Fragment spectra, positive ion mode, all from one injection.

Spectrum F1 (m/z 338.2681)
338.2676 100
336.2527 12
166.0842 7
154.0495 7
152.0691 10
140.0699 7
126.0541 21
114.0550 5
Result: [M+H]+ of C20H35NO3; probably CCCCCCCCCCCCCC(=O)c1c(O)c(C)n(C)c1O or a near isomer. Confidence 0.75. Observed at 873 s.
Possible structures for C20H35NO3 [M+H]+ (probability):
- CCCCCCCCCCCCCC(=O)c1c(O)c(C)n(C)c1O, p=0.19
- CC(C)CCCCCCCCCCC(O)=C1C(=O)C(C)N(C)C1=O (in silico), p=0.07
- 3-(1-hydroxypentadecylidene)-1-methylpyrrolidine-2,4-dione, CCCCCCCCCCCCCCC(O)=C1C(=O)CN(C)C1=O, p=0.05
- CCC(C)CCCCCCCCCCC(O)=C1C(=O)CN(C)C1=O, p=0.04
- other, p=0.65
Assigned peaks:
- 338.2676 = precursor
- 154.0495 = C7H8NO3+
- 152.0691 = C8H10NO2+
- 140.0699 = C7H10NO2+
- 126.0541 = C6H8NO2+
- 114.0550 = C5H8NO2+

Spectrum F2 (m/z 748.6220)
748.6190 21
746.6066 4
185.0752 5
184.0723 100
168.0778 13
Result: Likely the lipid PC O-34:0 (C42H86NO7P, [M+H]+). Confidence 0.85. Observed at 876 s.
Assigned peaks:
- 748.6190 = precursor
- 168.0778 = C5H15NO3P+

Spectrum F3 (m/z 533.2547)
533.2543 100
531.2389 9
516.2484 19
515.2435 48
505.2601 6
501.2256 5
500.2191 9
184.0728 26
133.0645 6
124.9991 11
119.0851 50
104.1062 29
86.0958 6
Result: Losses from the precursor: H2O to 515.2435, CO to 505.2601. Tentative formulas, best first: C20H41N2O14+, score 0.58; C33H33N4O3+, score 0.25. The first would be C20H40N2O14 as [M+H]+. If C20H41N2O14+: peaks explained: 515.2435 C20H39N2O13+, 505.2601 C19H41N2O13+, 501.2256 C19H37N2O13+, 133.0645 C9H9O+, 119.0851 C9H11+, 104.1062 C5H14NO+, 86.0958 C5H12N+. Observed at 883 s.

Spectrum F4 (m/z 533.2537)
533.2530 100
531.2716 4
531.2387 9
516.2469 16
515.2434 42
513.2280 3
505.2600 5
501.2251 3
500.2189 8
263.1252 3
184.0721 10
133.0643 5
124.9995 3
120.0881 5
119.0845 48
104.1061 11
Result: Ion C33H33N4O3+, likely [M+H]+ of C33H32N4O3; structure open. Likely class: Tetrapyrroles and derivatives. Confidence 0.76. Observed at 886 s.
Assigned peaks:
- 533.2530 = precursor
- 515.2434 = C33H31N4O2+ (H2O lost)
- 505.2600 = C32H33N4O2+ (CO lost)
- 500.2189 = C32H28N4O2+•
- 133.0643 = C9H9O+
- 119.0845 = C9H11+
- 104.1061 = C5H14NO+

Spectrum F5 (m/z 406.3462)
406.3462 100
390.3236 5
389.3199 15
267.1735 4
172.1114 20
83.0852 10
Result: Losses from the precursor: NH3 to 389.3199. Tentative formulas, best first: C29H44N+, score 0.88. If C29H44N+: assigned ions: 389.3199 C29H41+, 172.1114 C12H14N+, 83.0852 C6H11+. Observed at 888 s.

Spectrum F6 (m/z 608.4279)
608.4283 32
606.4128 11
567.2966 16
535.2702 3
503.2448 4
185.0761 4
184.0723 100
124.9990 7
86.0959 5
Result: Likely the lipid PC 23:0 (C31H62NO8P, [M+H]+). Confidence 0.85. Observed at 889 s.
Assigned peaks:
- 608.4283 = precursor
- 124.9990 = C2H6O4P+
- 86.0959 = C5H12N+

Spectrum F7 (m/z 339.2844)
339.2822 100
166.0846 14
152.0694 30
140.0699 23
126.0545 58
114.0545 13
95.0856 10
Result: Fragments with one fitting formula: 114.0545 C5H8NO2+, 95.0856 C7H11+. Observed at 889 s.

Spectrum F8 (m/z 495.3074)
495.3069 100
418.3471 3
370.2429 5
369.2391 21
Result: Tentative composition C29H44NaO5+. Likely class: Steroids and steroid derivatives. Confidence 0.63. Observed at 891 s.

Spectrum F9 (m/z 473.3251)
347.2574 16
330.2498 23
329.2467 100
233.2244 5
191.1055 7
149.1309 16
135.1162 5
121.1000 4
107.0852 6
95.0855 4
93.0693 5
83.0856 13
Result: Tentative composition C29H45O5+. Confidence 0.79. Observed at 891 s.
Assigned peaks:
- 347.2574 = C22H35O3+
- 329.2467 = C22H33O2+
- 233.2244 = C17H29+
- 191.1055 = C12H15O2+
- 135.1162 = C10H15+
- 107.0852 = C8H11+
- 95.0855 = C7H11+
- 93.0693 = C7H9+
- 83.0856 = C6H11+

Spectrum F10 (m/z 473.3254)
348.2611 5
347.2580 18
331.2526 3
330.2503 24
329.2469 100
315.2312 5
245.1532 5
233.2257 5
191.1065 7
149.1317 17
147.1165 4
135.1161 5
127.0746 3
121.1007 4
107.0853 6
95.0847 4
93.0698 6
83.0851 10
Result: Tentative composition C29H45O5+. Confidence 0.79. Observed at 893 s.
Assigned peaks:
- 347.2580 = C22H35O3+
- 329.2469 = C22H33O2+
- 315.2312 = C21H31O2+
- 245.1532 = C16H21O2+
- 233.2257 = C17H29+
- 191.1065 = C12H15O2+
- 149.1317 = C11H17+
- 147.1165 = C11H15+
- 135.1161 = C10H15+
- 107.0853 = C8H11+
- 93.0698 = C7H9+
- 83.0851 = C6H11+

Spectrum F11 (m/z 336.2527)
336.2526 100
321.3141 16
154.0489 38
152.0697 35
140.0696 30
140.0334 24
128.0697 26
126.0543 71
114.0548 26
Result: Ion C20H34NO3+, likely [M+H]+ of C20H33NO3; structure open. Confidence 0.82. Observed at 893 s.
Assigned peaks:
- 336.2526 = precursor
- 154.0489 = C7H8NO3+
- 152.0697 = C8H10NO2+
- 140.0696 = C7H10NO2+
- 140.0334 = C6H6NO3+
- 128.0697 = C6H10NO2+
- 126.0543 = C6H8NO2+
- 114.0548 = C5H8NO2+

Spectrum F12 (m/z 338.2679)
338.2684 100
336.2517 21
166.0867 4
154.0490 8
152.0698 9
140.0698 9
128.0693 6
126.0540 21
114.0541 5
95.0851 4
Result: [M+H]+ of C20H35NO3; probably CCCCCCCCCCCCCC(=O)c1c(O)c(C)n(C)c1O or a near isomer. Confidence 0.75. Observed at 894 s.
Possible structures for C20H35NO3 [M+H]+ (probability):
- CCCCCCCCCCCCCC(=O)c1c(O)c(C)n(C)c1O, p=0.19
- CC(C)CCCCCCCCCCC(O)=C1C(=O)C(C)N(C)C1=O (in silico), p=0.07
- 3-(1-hydroxypentadecylidene)-1-methylpyrrolidine-2,4-dione, CCCCCCCCCCCCCCC(O)=C1C(=O)CN(C)C1=O, p=0.05
- CCC(C)CCCCCCCCCCC(O)=C1C(=O)CN(C)C1=O, p=0.04
- other, p=0.65
Assigned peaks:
- 338.2684 = precursor
- 154.0490 = C7H8NO3+
- 152.0698 = C8H10NO2+
- 140.0698 = C7H10NO2+
- 128.0693 = C6H10NO2+
- 126.0540 = C6H8NO2+
- 114.0541 = C5H8NO2+
- 95.0851 = C7H11+

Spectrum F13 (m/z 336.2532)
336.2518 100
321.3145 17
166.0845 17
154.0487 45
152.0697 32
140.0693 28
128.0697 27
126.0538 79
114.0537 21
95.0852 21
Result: Ion C20H34NO3+, likely [M+H]+ of C20H33NO3; structure open. Confidence 0.83. Observed at 895 s.
Assigned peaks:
- 336.2518 = precursor
- 154.0487 = C7H8NO3+
- 152.0697 = C8H10NO2+
- 140.0693 = C7H10NO2+
- 128.0697 = C6H10NO2+
- 126.0538 = C6H8NO2+
- 114.0537 = C5H8NO2+
- 95.0852 = C7H11+

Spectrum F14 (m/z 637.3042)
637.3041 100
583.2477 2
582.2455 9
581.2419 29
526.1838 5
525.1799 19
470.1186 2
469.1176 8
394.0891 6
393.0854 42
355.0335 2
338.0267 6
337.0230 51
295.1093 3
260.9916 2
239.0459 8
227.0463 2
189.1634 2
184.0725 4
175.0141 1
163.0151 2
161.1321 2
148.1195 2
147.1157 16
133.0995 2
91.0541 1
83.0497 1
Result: Tentative composition C33H51O8P2+. Confidence 0.58. Observed at 897 s.
Possible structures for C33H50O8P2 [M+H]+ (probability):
- CC(C)(C)c1ccc(OP2(=O)OCC3(CO2)COP(=O)(Oc2ccc(C(C)(C)C)cc2C(C)(C)C)OC3)c(C(C)(C)C)c1, p=0.47
- other, p=0.53
Assigned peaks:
- 637.3041 = precursor
- 581.2419 = C29H43O8P2+ (C4H8 lost)
- 525.1799 = C25H35O8P2+
- 469.1176 = C21H27O8P2+
- 393.0854 = C15H23O8P2+
- 239.0459 = C11H12O4P+
- 227.0463 = C10H12O4P+
- 163.0151 = C5H8O4P+
- 147.1157 = C11H15+

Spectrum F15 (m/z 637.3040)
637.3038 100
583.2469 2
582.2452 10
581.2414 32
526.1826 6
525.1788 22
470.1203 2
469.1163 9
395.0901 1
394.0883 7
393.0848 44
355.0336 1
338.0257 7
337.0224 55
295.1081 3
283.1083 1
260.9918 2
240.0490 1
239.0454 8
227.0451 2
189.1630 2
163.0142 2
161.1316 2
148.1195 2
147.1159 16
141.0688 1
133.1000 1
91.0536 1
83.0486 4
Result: Tentative composition C33H51O8P2+. Confidence 0.58. Observed at 898 s.
Possible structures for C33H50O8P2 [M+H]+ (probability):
- CC(C)(C)c1ccc(OP2(=O)OCC3(CO2)COP(=O)(Oc2ccc(C(C)(C)C)cc2C(C)(C)C)OC3)c(C(C)(C)C)c1, p=0.47
- other, p=0.53
Assigned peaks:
- 637.3038 = precursor
- 581.2414 = C29H43O8P2+ (C4H8 lost)
- 525.1788 = C25H35O8P2+
- 469.1163 = C21H27O8P2+
- 393.0848 = C15H23O8P2+
- 337.0224 = C11H15O8P2+
- 295.1081 = C15H20O4P+
- 239.0454 = C11H12O4P+
- 163.0142 = C5H8O4P+
- 147.1159 = C11H15+
- 83.0486 = C5H7O+

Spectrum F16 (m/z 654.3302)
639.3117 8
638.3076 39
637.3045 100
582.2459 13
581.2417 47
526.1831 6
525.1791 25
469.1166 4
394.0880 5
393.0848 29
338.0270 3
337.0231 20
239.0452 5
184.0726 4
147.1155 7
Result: Losses from the precursor: NH3 to 637.3045. Fragments with one fitting formula: 147.1155 C11H15+. Tentative formulas, best first: C27H53NNaO15+, score 0.16. Observed at 901 s.

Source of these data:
Organism or sample type: Dictyonella (sponge)
Setting: Solomon Islands
Method: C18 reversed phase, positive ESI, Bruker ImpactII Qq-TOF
Material: frozen sponge tissue
Extract: dichloromethane-methanol (1:1)
Title: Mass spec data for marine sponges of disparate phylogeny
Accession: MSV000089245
